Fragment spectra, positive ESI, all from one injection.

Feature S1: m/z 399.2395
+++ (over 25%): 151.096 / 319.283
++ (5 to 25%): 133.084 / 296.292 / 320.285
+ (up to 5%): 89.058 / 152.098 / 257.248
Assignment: Tentatively 2-[2-(2-dodecoxyethoxy)ethoxy]ethyl hydrogen sulfate, CCCCCCCCCCCCOCCOCCOCCOS(=O)(=O)O or a related isomer (C18H38O7S, [M+H]+). Likely class: Organic sulfuric acids and derivatives. Observed at 348 s.
Possible structures for C18H38O7S [M+H]+ (probability): 2-[2-(2-dodecoxyethoxy)ethoxy]ethyl hydrogen sulfate, CCCCCCCCCCCCOCCOCCOCCOS(=O)(=O)O, p=0.56 | other, p=0.44
Assigned peaks: 319.283: C18H39O4+ loss of SO3 | 151.096: C6H15O4+ | 133.084: C6H13O3+ | 89.058: C4H9O2+

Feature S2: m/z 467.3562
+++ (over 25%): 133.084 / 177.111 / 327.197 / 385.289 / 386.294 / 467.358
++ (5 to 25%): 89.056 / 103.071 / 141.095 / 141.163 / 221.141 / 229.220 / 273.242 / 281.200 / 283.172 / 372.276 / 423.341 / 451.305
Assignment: Best ion formula, uncertain: C24H51O8+. Observed at 349 s.

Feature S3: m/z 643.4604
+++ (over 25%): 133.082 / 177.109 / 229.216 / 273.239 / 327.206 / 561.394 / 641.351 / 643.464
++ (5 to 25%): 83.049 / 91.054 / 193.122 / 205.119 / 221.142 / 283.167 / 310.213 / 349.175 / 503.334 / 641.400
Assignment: Ion C32H67O12+, likely [M+H]+ of C32H66O12; structure open. Observed at 349 s.

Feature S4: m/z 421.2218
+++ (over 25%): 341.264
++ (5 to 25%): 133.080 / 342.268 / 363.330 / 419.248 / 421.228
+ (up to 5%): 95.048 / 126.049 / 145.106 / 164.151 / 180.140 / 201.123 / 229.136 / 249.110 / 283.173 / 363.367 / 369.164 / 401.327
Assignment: Best ion formula, uncertain: C18H38NaO7S+. Observed at 350 s.
Possible structures for C18H38O7S [M+Na]+ (probability): 2-[2-(2-dodecoxyethoxy)ethoxy]ethyl hydrogen sulfate, CCCCCCCCCCCCOCCOCCOCCOS(=O)(=O)O, p=0.44 | other, p=0.56
Assigned peaks: 341.264: C18H38NaO4+ loss of SO3 | 283.173: C12H27O7+

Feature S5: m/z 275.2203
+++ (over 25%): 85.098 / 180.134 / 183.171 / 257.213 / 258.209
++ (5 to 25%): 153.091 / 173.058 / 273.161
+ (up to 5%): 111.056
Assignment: Ion formula C15H31O4+; adduct and structure open. This scan alone may not settle the call. Some main peaks are unassigned, so the spectrum may be mixed. Observed at 351 s.

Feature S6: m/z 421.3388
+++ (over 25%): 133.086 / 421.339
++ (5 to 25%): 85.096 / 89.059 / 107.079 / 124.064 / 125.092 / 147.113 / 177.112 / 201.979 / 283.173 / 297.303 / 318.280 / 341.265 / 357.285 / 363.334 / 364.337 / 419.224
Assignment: Best ion formula, uncertain: C23H46N2NaO3+. This scan alone may not settle the call. Observed at 351 s.

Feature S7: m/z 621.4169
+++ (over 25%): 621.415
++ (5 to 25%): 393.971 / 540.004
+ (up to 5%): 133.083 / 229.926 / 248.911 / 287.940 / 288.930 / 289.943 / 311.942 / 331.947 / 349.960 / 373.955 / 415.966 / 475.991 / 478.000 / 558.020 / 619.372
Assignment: Best ion formula, uncertain: C30H62NaO11+. This ion alone may not settle the call. Observed at 351 s.

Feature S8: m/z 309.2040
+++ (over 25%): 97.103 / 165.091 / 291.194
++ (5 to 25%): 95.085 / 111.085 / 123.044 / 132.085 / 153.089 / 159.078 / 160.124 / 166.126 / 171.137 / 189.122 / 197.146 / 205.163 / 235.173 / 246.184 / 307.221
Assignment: Best ion formula, uncertain: C18H29O4+. Observed at 352 s.
Assigned peaks: 291.194: C18H27O3+ loss of H2O | 171.137: C10H19O2+ | 165.091: C10H13O2+ | 153.089: C9H13O2+ | 123.044: C7H7O2+ | 95.085: C7H11+

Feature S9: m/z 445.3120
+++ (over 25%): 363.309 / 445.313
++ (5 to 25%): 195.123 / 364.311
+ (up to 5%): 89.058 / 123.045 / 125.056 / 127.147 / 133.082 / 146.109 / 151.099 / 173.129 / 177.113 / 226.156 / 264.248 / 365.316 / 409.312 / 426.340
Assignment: Best ion formula, uncertain: C22H46NaO7+. This ion alone may not settle the call. Observed at 352 s.
Assigned peaks: 445.313: precursor | 363.309: C20H43O5+ loss of C2H3NaO2 | 127.147: C9H19+ | 125.056: C5H10NaO2+ | 89.058: C4H9O2+

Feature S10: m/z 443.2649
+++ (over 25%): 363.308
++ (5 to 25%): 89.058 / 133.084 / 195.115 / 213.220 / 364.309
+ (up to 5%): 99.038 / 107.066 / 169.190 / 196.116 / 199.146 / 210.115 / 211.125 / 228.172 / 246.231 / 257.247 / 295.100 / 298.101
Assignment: Best ion formula, uncertain: C20H43O8S+. Observed at 354 s.
Possible structures for C20H42O8S [M+H]+ (probability): CCCCCCCCCCCCOCCOCCOCCOCCOS(=O)(=O)O, p=0.43 | CCCCCCCCCCOCCOCCOCCOCCCCOS(=O)(=O)O, p=0.05 | other, p=0.52
Assigned peaks: 363.308: C20H43O5+ loss of SO3 | 213.220: C14H29O+ | 195.115: C15H15+ | 133.084: C6H13O3+ | 89.058: C4H9O2+

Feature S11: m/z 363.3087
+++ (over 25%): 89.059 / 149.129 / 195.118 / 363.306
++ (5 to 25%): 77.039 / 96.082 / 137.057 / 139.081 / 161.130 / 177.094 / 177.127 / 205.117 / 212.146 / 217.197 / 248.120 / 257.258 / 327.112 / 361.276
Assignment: Ion formula C20H43O5+; adduct and structure open. This scan alone may not settle the call. Some main peaks are unassigned, so the spectrum may be mixed. Observed at 355 s.

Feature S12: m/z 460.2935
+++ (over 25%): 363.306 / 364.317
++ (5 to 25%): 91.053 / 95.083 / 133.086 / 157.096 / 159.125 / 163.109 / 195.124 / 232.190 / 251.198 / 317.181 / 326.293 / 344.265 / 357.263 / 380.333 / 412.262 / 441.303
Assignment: Tentatively CCCCCCCCCCCCOCCOCCOCCOCCOS(=O)(=O)O or a related isomer (C20H42O8S, [M+NH4]+). This scan alone may not settle the call. Observed at 356 s.
Possible structures for C20H42O8S [M+NH4]+ (probability): CCCCCCCCCCCCOCCOCCOCCOCCOS(=O)(=O)O, p=0.59 | other, p=0.41
Assigned peaks: 363.306: C20H43O5+ loss of H3NO3S | 357.263: C20H37O5+ | 251.198: C16H27O2+ | 232.190: C12H26NO3+ | 133.086: C6H13O3+ | 91.053: C7H7+

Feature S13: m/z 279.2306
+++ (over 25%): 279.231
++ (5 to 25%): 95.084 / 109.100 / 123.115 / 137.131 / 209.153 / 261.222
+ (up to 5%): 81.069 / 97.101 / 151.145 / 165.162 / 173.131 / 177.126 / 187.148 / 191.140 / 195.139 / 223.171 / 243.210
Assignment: Likely the lipid FA 18:3 (C18H30O2, [M+H]+). Observed at 356 s.
Assigned peaks: 279.231: precursor | 243.210: C18H27+ loss of 2 H2O | 209.153: C13H21O2+ loss of C5H10 | 177.126: C12H17O+ | 165.162: C12H21+ | 137.131: C10H17+ | 123.115: C9H15+ | 109.100: C8H13+ | 97.101: C7H13+ | 95.084: C7H11+ | 81.069: C6H9+

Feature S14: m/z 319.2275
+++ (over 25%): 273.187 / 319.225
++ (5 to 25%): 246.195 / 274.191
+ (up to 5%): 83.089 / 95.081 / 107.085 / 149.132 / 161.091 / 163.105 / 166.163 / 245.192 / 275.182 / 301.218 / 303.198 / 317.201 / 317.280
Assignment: Ion formula C20H31O3+; adduct and structure open. This scan alone may not settle the call. Observed at 356 s.

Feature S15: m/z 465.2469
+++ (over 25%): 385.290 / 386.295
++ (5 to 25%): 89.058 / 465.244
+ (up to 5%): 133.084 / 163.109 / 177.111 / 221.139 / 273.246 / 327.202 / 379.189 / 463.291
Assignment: Ion C20H42NaO8S+, likely [M+Na]+ of C20H42O8S; structure open. Observed at 357 s.
Possible structures for C20H42O8S [M+Na]+ (probability): CCCCCCCCCCCCOCCOCCOCCOCCOS(=O)(=O)O, p=0.23 | other, p=0.77
Assigned peaks: 465.244: precursor | 385.290: C20H42NaO5+ loss of SO3 | 177.111: C8H17O4+ | 89.058: C4H9O2+

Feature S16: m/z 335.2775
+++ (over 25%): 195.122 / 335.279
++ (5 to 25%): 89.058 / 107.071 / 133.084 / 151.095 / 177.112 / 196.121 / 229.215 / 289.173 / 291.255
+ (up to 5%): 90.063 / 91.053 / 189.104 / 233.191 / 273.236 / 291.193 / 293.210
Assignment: Ion C18H39O5+, likely [M+H]+ of C18H38O5; structure open. This scan alone may not settle the call. Observed at 357 s.
Possible structures for C18H38O5 [M+H]+ (probability): 2-[2-[2-(2-decoxyethoxy)ethoxy]ethoxy]ethanol, CCCCCCCCCCOCCOCCOCCOCCO, p=0.31 | 2-[2-[2-[2-(2-methylnonoxy)ethoxy]ethoxy]ethoxy]ethanol, CCCCCCCC(C)COCCOCCOCCOCCO, p=0.05 | 2-[2-[2-[2-(3-methylnonoxy)ethoxy]ethoxy]ethoxy]ethanol, CCCCCCC(C)CCOCCOCCOCCOCCO, p=0.03 | other, p=0.61
Assigned peaks: 335.279: precursor | 229.215: C14H29O2+ | 195.122: C8H19O5+ | 151.095: C6H15O4+ | 91.053: C7H7+

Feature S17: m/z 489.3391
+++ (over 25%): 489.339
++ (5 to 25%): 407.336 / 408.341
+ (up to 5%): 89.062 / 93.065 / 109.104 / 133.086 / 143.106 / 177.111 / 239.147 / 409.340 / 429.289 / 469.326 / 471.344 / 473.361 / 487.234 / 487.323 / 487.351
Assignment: Ion C24H50NaO8+, likely [M+Na]+ of C24H50O8; structure open. Likely class: Organooxygen compounds. This ion alone may not settle the call. Observed at 357 s.
Assigned peaks: 489.339: precursor | 407.336: C22H47O6+ loss of C2H3NaO2 | 239.147: C10H23O6+ | 177.111: C8H17O4+ | 143.106: C8H15O2+ | 133.086: C6H13O3+

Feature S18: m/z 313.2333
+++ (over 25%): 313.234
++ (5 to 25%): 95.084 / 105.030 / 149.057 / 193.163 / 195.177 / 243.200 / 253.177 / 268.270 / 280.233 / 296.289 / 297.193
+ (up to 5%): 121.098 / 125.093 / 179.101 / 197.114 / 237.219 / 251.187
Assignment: Best ion formula, uncertain: C16H34NaO4+. This ion alone may not settle the call. Observed at 357 s.

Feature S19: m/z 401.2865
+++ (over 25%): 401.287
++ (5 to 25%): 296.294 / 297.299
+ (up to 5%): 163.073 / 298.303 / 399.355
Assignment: Best ion formula, uncertain: C20H42NaO6+. This ion alone may not settle the call. Observed at 358 s.

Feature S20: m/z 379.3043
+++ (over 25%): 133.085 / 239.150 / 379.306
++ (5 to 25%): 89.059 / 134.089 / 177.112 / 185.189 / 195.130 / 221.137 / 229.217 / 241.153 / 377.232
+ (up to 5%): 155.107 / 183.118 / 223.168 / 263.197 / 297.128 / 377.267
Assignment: Best ion formula, uncertain: C20H43O6+. Observed at 359 s.
Possible structures for C20H42O6 [M+H]+ (probability): 2-[2-[2-[2-(2-decoxyethoxy)ethoxy]ethoxy]ethoxy]ethanol, CCCCCCCCCCOCCOCCOCCOCCOCCO, p=0.37 | CC(C)CCCCCCCOCCOCCOCCOCCOCCO, p=0.07 | other, p=0.56
Assigned peaks: 379.306: precursor | 263.197: C17H27O2+ | 221.137: C10H21O5+ | 185.189: C12H25O+ | 177.112: C8H17O4+ | 133.085: C6H13O3+ | 89.059: C4H9O2+

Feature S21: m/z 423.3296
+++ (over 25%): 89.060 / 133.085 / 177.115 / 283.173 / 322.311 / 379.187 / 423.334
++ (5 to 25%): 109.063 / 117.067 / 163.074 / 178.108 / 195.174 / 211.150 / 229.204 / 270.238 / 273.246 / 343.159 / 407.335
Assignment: Low-mass fragments fit 89.060 C4H9O2+. Observed at 360 s.

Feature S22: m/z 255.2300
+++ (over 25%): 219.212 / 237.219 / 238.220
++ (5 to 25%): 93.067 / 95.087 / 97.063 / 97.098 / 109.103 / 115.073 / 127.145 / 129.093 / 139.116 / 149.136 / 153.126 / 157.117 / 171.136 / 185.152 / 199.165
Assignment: Losses from the precursor: H2O to 237.219, C4H8 to 199.165. Observed at 361 s.

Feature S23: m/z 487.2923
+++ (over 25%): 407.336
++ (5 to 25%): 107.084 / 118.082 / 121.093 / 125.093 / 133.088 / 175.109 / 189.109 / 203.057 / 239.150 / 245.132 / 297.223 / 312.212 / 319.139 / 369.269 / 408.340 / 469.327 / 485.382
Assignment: Best ion formula, uncertain: C30H44ClO3+. This scan alone may not settle the call. Some main peaks are unassigned, so the spectrum may be mixed. Observed at 361 s.

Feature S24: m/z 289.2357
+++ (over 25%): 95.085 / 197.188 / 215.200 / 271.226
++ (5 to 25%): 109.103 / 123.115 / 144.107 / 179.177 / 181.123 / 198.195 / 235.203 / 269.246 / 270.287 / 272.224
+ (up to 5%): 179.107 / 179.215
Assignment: Tentatively the lipid MG 13:0 (C16H32O4, [M+H]+). Observed at 361 s.
Assigned peaks: 271.226: C16H31O3+ loss of H2O | 235.203: C16H27O+ loss of 3 H2O | 215.200: C13H27O2+ loss of C3H6O2 | 197.188: C13H25O+ loss of C3H8O3 | 179.177: C13H23+ | 123.115: C9H15+ | 95.085: C7H11+

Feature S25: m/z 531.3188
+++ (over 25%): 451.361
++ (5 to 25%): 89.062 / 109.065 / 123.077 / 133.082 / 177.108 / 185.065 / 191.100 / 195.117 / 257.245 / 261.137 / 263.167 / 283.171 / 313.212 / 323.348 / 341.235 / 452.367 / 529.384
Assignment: Best ion formula, uncertain: C24H51O10S+. This scan alone may not settle the call. Observed at 362 s.
Possible structures for C24H50O10S [M+H]+ (probability): CCCCCCCCCCCCOCCOCCOCCOCCOCCOCCOS(=O)(=O)O, p=0.24 | other, p=0.76
Assigned peaks: 451.361: C24H51O7+ loss of SO3 | 263.167: C13H27O3S+ | 257.245: C16H33O2+ | 195.117: C12H19S+ | 185.065: C5H13O7+ | 109.065: C7H9O+

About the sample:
Species: Homo sapiens
Acquired on: maXis
Preparation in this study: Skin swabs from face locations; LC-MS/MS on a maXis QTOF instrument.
Treatment: Colgate facial cleanser
Material: facial skin swab
Time: day 1, 0 hours after first use
Study: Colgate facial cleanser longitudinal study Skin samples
